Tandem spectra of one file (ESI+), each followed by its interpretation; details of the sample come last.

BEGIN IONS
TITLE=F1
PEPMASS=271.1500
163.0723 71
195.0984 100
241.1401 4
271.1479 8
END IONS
Unknown. RT = 3.9 min

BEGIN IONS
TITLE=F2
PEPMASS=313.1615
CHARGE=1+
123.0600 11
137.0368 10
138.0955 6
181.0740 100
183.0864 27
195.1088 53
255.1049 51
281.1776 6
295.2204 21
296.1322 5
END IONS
Ion formula probably C14H26NaO6+. A better scan would help confirm this. Some main peaks are unassigned, so the spectrum may be mixed. RT = 3.9 min

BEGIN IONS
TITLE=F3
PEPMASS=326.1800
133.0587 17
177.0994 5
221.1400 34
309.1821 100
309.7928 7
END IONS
Composition C13H28NO8+; not identified further. A better scan would help confirm this. Some main peaks are unassigned, so the spectrum may be mixed. RT = 4.0 min

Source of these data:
Organism: Homo sapiens
Instrument: LTQ Orbitrap Velos
Sample metadata: method: lipidomics LC-MS/MS, HSST3 column, positive mode; treatment: mock infection (control); material: primary lung fibroblasts; time: 0 h
Title: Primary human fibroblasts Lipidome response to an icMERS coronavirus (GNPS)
